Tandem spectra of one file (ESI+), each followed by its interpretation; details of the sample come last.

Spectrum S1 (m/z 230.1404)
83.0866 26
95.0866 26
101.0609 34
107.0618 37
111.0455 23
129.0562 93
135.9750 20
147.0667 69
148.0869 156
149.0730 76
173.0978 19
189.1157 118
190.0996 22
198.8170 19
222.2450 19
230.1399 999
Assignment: Best ion formula, uncertain: C12H16N5+. Retention 297 s.

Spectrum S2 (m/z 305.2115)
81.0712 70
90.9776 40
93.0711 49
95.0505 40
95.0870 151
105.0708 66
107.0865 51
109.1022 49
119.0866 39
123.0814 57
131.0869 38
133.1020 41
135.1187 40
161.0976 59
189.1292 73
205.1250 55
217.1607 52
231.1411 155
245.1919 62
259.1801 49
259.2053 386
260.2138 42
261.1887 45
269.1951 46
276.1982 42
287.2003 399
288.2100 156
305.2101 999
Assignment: Losses from the precursor: C2H4O2 to 245.1919. By mass alone: 133.1020 C10H13+. Retention 299 s.

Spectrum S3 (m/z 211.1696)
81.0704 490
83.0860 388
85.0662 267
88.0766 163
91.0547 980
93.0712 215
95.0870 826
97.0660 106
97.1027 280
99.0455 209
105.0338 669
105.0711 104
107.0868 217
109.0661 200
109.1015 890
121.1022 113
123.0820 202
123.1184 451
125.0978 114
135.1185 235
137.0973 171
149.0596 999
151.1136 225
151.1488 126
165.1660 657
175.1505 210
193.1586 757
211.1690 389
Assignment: The ion is C13H23O2+. A better scan would help confirm this. Retention 300 s.

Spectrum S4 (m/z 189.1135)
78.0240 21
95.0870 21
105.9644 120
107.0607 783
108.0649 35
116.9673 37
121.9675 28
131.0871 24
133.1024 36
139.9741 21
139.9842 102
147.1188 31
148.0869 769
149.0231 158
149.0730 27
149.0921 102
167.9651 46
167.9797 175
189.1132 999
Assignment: The ion is C10H13N4+. A better scan would help confirm this. Retention 301 s.
Assigned peaks: 189.1132 = C10H13N4+ (precursor) | 148.0869 = C8H10N3+ (C2H3N lost) | 107.0607 = C6H7N2+ (C4H6N2 lost)

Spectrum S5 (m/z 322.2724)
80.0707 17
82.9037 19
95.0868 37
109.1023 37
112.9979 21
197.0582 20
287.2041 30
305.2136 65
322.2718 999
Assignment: The ion is C18H37NNaO2+. This ion alone may not settle the call. Retention 301 s.

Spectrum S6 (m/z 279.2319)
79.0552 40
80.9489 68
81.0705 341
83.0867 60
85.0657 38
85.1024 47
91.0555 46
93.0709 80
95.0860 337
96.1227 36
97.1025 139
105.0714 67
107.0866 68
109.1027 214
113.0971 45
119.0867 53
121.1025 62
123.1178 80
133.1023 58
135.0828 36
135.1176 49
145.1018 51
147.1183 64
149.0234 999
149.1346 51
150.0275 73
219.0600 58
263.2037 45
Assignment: The ion is C18H31O2+. Retention 302 s.

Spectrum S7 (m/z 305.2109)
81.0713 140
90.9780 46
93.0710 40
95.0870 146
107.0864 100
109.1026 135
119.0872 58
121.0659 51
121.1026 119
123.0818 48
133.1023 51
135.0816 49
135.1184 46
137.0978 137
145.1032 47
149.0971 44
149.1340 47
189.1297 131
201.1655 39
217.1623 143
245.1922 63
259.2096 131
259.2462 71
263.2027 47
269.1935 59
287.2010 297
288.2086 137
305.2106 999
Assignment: Losses from the precursor: H2O to 287.2010. By mass alone: 149.0971 C10H13O+, 107.0864 C8H11+. Retention 305 s.

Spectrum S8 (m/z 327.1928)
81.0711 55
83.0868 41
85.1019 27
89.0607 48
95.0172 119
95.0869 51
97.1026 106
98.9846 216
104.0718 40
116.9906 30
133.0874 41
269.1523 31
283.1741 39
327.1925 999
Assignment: Likely formula C19H28O3 ([M+Na]+, ion C19H28NaO3+). This ion alone may not settle the call. Retention 305 s.
Assigned peaks: 327.1925 = C19H28NaO3+ (precursor) | 269.1523 = C16H22NaO2+ (C3H6O lost) | 95.0869 = C7H11+ | 85.1019 = C6H13+ | 83.0868 = C6H11+ | 81.0711 = C6H9+

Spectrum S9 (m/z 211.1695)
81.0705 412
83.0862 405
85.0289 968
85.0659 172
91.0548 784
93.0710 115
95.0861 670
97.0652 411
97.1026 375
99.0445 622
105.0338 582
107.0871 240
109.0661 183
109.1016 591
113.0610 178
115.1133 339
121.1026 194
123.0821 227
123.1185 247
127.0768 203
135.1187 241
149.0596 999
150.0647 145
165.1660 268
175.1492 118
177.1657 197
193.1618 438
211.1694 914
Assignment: Likely formula C13H22O2 ([M+H]+, ion C13H23O2+). Retention 306 s.
Assigned peaks: 211.1694 = C13H23O2+ (precursor) | 175.1492 = C13H19+ (2 H2O lost) | 127.0768 = C7H11O2+ (C6H12 lost) | 121.1026 = C9H13+ (C4H10O2 lost) | 113.0610 = C6H9O2+ (C7H14 lost) | 109.1016 = C8H13+ (C5H10O2 lost) | 109.0661 = C7H9O+ (C6H14O lost) | 99.0445 = C5H7O2+ (C8H16 lost) | 97.0652 = C6H9O+ (C7H14O lost) | 95.0861 = C7H11+ (C6H12O2 lost) | 93.0710 = C7H9+ (C6H14O2 lost) | 91.0548 = C7H7+ (C6H16O2 lost) | 85.0659 = C5H9O+ (C8H14O lost) | 85.0289 = C4H5O2+ (C9H18 lost) | 83.0862 = C6H11+ (C7H12O2 lost) | 81.0705 = C6H9+ (C7H14O2 lost)

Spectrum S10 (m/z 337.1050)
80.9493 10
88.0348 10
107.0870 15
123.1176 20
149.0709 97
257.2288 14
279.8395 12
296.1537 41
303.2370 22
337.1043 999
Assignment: Best ion formula, uncertain: C18H18NaO5+. A better scan would help confirm this. Retention 307 s.

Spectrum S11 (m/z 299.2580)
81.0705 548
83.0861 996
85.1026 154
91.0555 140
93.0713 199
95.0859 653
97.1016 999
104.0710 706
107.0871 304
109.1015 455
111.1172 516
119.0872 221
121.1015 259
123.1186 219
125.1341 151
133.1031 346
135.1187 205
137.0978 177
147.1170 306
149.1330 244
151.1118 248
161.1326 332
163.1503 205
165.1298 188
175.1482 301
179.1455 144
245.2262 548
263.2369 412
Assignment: Likely formula C18H34O3 ([M+H]+, ion C18H35O3+). Retention 307 s.
Possible structures for C18H34O3 [M+H]+ (probability): FA 18:1+1O, CCCCCCCCC1OC1CCCCCCCC(=O)O, p=31% | 10-Oxooctadecanoic acid, CCCCCCCCC(=O)CCCCCCCCC(=O)O, p=5% | 12-Oxooctadecanoic acid, CCCCCCC(=O)CCCCCCCCCCC(=O)O, p=4% | other, p=60%
Assigned peaks: 161.1326 = C12H17+ (C6H18O3 lost) | 151.1118 = C10H15O+ (C8H20O2 lost) | 149.1330 = C11H17+ (C7H18O3 lost) | 147.1170 = C11H15+ (C7H20O3 lost) | 121.1015 = C9H13+ (C9H22O3 lost) | 111.1172 = C8H15+ (C10H20O3 lost) | 109.1015 = C8H13+ (C10H22O3 lost) | 97.1016 = C7H13+ | 95.0859 = C7H11+ | 91.0555 = C7H7+ | 83.0861 = C6H11+ | 81.0705 = C6H9+

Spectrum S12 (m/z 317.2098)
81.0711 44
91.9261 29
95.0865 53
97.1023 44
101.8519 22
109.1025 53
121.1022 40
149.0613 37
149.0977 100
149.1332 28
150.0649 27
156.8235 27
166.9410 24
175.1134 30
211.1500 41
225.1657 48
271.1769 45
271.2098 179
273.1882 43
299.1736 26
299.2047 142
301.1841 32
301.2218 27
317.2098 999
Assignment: The ion is C18H30NaO3+. This ion alone may not settle the call. Retention 309 s.

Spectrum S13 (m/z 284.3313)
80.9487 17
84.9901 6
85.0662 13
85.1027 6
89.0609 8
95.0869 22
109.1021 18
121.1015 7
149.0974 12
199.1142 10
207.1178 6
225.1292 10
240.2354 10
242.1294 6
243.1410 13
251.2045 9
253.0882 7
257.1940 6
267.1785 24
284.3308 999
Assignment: Best ion formula, uncertain: C19H42N+. A better scan would help confirm this. Retention 309 s.

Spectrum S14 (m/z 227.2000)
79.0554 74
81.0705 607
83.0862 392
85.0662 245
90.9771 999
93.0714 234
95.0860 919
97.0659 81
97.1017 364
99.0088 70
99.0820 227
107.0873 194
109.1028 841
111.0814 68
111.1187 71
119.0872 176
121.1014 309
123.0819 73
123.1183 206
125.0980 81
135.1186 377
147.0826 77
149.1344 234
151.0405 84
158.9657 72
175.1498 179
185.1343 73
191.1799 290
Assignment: Losses from the precursor: 2 H2O to 191.1799. By mass alone: 111.0814 C7H11O+, 97.1017 C7H13+, 95.0860 C7H11+, 83.0862 C6H11+, 81.0705 C6H9+. Retention 310 s.

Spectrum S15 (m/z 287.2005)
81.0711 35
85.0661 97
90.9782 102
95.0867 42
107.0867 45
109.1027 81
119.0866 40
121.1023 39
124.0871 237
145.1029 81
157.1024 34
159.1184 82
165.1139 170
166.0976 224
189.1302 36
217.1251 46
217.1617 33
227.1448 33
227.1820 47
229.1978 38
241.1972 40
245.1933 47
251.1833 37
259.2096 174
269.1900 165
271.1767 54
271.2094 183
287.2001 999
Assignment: Losses from the precursor: H2O to 269.1900. By mass alone: 124.0871 C6H10N3+. Retention 312 s.

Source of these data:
Mass spectrometer: Q Exactive
Run type: blank
Dataset: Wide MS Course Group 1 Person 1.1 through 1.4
